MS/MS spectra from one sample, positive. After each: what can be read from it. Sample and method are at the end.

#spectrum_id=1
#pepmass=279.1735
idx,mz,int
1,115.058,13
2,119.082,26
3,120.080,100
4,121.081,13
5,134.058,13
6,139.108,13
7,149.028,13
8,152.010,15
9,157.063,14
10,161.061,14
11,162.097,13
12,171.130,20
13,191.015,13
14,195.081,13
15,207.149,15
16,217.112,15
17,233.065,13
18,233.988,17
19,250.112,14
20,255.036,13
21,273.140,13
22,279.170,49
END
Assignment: Tentative composition C15H23N2O3+. A better scan would help confirm this. Eluted at 163 s.

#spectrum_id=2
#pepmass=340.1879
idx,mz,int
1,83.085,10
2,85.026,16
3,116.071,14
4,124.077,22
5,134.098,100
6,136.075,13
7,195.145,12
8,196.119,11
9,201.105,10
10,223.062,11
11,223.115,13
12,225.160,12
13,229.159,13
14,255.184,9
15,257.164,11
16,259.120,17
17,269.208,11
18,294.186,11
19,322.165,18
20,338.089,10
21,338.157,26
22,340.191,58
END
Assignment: Candidate ion formulas, none certain: C16H26N3O5+ (score 0.36, explains 67%). Losses from the precursor: CH2O2 to 294.186. Low-mass fragments fit 116.071 C5H10NO2+, 83.085 C6H11+. Eluted at 169 s.

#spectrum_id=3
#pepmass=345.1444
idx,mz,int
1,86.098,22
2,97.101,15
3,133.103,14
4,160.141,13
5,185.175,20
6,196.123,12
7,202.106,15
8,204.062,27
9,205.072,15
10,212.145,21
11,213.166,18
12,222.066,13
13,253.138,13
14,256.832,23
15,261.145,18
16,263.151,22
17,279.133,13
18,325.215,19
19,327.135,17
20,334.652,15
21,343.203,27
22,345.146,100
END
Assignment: Tentative composition C16H22N2NaO5+. Another ion of the same compound would help confirm this. Eluted at 169 s.

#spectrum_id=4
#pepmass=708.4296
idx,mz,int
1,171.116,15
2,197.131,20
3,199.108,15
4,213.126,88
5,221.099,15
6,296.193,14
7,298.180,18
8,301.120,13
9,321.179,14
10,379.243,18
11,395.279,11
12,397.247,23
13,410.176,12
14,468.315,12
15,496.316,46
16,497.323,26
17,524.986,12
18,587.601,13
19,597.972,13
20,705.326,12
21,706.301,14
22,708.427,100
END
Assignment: [M+H]+ of C34H57N7O9; probably CC(C)C(NC(=O)C(NC(=O)C1CCCN1C(=O)C(N)C(C)O)C(C)C)C(=O)NC(C(=O)N1CCCC1C(=O)N1CCCC1C(=O)O)C(C)C or a near isomer. Likely class: Polypeptides. A better scan would help confirm this. Eluted at 183 s.
Chance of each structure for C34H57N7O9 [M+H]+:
- CC(C)C(NC(=O)C(NC(=O)C1CCCN1C(=O)C(N)C(C)O)C(C)C)C(=O)NC(C(=O)N1CCCC1C(=O)N1CCCC1C(=O)O)C(C)C, p=0.73
- none of these, p=0.27
Peaks:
- 708.427 C34H58N7O9+ (precursor)
- 321.179 C12H25N4O6+
- 296.193 C10H26N5O5+
- 213.126 C10H17N2O3+
- 197.131 C10H17N2O2+
- 171.116 C8H15N2O2+

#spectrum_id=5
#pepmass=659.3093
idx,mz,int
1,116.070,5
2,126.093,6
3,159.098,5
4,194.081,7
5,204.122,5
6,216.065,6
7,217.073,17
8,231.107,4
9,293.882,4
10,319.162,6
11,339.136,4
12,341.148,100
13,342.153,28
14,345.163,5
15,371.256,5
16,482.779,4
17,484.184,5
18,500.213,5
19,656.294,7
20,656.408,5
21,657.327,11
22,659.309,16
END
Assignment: Likely formula C17H22N2O4 ([2M+Na]+, ion C34H44N4NaO8+). Another ion of the same compound would help confirm this. Eluted at 226 s.
Peaks:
- 659.309 C34H44N4NaO8+ (precursor)
- 484.184 C26H27N3NaO5+
- 231.107 C6H16N4NaO4+
- 126.093 C7H12NO+

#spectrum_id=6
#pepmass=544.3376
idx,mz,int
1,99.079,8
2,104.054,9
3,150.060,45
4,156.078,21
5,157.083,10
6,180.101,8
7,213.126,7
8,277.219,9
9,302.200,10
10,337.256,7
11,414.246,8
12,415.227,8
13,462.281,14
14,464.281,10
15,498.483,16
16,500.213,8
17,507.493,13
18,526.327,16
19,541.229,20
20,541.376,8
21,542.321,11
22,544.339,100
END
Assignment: Losses from the precursor: H2O to 526.327. Eluted at 237 s.

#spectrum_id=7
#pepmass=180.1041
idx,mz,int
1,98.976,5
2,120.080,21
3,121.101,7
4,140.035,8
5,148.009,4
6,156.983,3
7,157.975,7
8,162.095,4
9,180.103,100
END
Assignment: Composition C10H14NO2+; not identified further. A better scan would help confirm this. Eluted at 253 s.

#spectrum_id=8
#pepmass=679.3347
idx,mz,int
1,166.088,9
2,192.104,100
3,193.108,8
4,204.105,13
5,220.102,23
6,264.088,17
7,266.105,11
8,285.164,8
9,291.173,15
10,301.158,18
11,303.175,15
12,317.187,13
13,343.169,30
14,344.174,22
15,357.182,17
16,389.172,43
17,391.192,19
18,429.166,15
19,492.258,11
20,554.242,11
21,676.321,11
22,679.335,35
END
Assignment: Tentative composition C34H48N4NaO9+. Another ion of the same compound would help confirm this. Eluted at 290 s.
Peaks:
- 679.335 C34H48N4NaO9+ (precursor)
- 266.105 C13H16NO5+
- 204.105 C12H14NO2+
- 192.104 C11H14NO2+
- 166.088 C9H12NO2+

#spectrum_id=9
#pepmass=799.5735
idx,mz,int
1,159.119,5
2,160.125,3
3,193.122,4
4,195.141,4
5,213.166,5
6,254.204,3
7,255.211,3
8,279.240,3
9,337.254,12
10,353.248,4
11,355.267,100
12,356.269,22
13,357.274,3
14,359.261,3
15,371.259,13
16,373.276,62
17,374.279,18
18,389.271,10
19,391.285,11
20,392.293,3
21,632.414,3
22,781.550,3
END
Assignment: Tentative composition C48H79O9+. Another ion of the same compound would help confirm this. Eluted at 306 s.
Peaks:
- 391.285 C24H39O4+
- 389.271 C24H37O4+
- 373.276 C24H37O3+
- 371.259 C24H35O3+
- 355.267 C24H35O2+
- 337.254 C24H33O+
- 213.166 C16H21+
- 195.141 C12H19O2+
- 159.119 C12H15+

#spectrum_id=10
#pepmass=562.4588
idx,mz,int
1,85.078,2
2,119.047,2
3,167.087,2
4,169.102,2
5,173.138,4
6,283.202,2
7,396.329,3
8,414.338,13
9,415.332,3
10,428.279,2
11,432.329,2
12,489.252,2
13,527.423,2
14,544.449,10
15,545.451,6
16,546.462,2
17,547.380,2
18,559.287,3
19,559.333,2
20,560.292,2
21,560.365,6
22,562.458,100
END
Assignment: Losses from the precursor: H2O to 544.449, H2O + NH3 to 527.423. Low-mass fragments fit 85.078 C4H9N2+. Eluted at 313 s.

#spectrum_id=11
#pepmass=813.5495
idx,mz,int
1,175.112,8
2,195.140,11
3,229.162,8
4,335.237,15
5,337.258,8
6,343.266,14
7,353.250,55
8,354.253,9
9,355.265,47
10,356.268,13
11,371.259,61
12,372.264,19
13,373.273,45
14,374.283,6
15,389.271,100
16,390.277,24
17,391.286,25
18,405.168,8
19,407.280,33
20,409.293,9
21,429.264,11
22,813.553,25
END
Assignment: Tentative composition C48H77O10+. Eluted at 335 s.
Peaks:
- 813.553 C48H77O10+ (precursor)
- 391.286 C24H39O4+
- 389.271 C24H37O4+
- 373.273 C24H37O3+
- 371.259 C24H35O3+
- 355.265 C24H35O2+
- 353.250 C24H33O2+
- 343.266 C23H35O2+
- 335.237 C24H31O+
- 229.162 C16H21O+
- 195.140 C12H19O2+
- 175.112 C12H15O+

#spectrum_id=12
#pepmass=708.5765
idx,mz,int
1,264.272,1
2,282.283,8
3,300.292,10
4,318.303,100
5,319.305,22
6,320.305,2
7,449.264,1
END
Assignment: Tentative composition C42H78NO7+. Eluted at 403 s.
Peaks:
- 318.303 C18H40NO3+
- 300.292 C18H38NO2+
- 282.283 C18H36NO+

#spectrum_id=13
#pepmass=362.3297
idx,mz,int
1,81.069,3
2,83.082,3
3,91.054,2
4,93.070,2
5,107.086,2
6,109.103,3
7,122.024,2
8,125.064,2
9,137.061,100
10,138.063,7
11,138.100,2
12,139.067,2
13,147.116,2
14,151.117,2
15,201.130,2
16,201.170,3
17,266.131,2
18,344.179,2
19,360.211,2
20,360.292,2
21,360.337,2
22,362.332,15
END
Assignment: Tentative composition C20H44NO4+. A better scan would help confirm this. Eluted at 422 s.

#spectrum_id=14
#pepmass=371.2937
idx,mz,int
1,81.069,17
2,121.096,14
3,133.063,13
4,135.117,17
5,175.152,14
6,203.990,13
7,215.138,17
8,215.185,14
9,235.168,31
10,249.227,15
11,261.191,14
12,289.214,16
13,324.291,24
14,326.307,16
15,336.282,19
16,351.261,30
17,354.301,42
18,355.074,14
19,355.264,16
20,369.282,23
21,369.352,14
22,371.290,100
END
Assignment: Low-mass fragments fit 121.096 C4H13N2O2+. Eluted at 439 s.

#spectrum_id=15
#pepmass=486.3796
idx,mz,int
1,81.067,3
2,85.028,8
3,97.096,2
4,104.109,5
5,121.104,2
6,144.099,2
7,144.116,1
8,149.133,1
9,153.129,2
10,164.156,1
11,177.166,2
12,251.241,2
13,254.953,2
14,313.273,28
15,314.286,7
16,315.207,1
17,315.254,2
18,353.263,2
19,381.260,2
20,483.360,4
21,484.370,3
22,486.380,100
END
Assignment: Candidate ion formulas, none certain: C27H52NO6+ (score 0.46, explains 76%). Low-mass fragments fit 121.104 C9H13+, 104.109 C5H14NO+. Possible markers: 104.109 (choline). Eluted at 467 s.

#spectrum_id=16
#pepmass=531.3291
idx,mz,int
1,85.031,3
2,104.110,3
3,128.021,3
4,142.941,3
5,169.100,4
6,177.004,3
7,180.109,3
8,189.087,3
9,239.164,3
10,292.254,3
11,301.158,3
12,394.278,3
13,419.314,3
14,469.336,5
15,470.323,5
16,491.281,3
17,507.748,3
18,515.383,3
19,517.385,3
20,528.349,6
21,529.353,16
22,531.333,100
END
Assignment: Low-mass fragments fit 104.110 C5H14NO+, 85.031 C4H5O2+. Possible markers: 104.110 (choline). Eluted at 477 s.

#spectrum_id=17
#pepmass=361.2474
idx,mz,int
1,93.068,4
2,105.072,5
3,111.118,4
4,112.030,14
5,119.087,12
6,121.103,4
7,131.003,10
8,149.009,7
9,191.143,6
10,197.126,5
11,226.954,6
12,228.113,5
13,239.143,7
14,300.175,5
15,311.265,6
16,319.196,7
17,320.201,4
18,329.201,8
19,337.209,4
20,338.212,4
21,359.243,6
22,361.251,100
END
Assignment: Low-mass fragments fit 121.103 C9H13+, 111.118 C8H15+. Eluted at 540 s.

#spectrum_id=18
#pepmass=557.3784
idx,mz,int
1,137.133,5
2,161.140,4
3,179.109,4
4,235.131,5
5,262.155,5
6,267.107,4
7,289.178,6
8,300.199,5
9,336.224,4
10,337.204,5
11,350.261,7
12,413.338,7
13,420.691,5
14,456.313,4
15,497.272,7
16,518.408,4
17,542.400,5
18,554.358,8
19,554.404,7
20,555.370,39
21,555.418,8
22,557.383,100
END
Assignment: Tentative composition C32H54NaO6+. A better scan would help confirm this. Eluted at 573 s.

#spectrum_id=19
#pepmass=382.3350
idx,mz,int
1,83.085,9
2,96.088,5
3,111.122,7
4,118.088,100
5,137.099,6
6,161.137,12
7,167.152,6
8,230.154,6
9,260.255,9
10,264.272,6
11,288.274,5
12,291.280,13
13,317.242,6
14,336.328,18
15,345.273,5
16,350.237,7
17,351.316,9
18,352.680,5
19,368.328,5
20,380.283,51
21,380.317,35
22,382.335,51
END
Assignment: Tentative composition C23H44NO3+. Eluted at 611 s.
Peaks:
- 382.335 C23H44NO3+ (precursor)
- 336.328 C22H42NO+ (loss of CH2O2)
- 288.274 C20H34N+ (loss of C3H10O3)
- 264.272 C18H34N+
- 137.099 C9H13O+
- 118.088 C5H12NO2+
- 83.085 C6H11+

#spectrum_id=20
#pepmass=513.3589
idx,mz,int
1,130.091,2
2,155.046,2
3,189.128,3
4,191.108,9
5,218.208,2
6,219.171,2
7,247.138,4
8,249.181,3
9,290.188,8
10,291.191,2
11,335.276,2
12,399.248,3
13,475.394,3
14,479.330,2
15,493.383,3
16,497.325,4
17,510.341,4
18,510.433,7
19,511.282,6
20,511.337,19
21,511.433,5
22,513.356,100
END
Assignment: Tentative composition C30H50NaO5+. A better scan would help confirm this. Eluted at 617 s.

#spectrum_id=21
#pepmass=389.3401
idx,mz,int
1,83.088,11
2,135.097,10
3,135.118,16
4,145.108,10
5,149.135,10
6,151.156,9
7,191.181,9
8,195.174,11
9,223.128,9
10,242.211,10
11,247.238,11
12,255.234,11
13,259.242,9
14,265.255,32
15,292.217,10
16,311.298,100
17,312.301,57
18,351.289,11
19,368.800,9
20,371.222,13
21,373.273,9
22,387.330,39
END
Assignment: Candidate ion formulas, none certain: C26H45O2+ (score 0.42, explains 61%). Low-mass fragments fit 149.135 C11H17+, 83.088 C6H11+. Eluted at 623 s.

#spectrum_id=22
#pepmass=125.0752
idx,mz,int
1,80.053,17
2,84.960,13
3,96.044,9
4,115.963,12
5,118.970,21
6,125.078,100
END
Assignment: Reads as inorganic or metal-containing ion. A better scan would help confirm this. Eluted at 651 s.

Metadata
Organism: Mus musculus
Instrument: maXis
Preparation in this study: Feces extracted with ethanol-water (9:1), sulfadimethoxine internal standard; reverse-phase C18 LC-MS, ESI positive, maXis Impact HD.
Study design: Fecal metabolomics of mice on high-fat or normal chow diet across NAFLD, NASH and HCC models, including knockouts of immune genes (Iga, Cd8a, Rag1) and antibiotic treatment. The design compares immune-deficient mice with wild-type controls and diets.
Sample metadata: extract: ethanol-water (9:1); time: 11 months; strain: C57Bl/6; treatment: high-fat diet; health: NASH, HCC, CD8KO; genotype: Cd8a knockout; material: feces; method: reverse phase C18, ESI positive, maXis Impact HD; antibiotics: none
Project: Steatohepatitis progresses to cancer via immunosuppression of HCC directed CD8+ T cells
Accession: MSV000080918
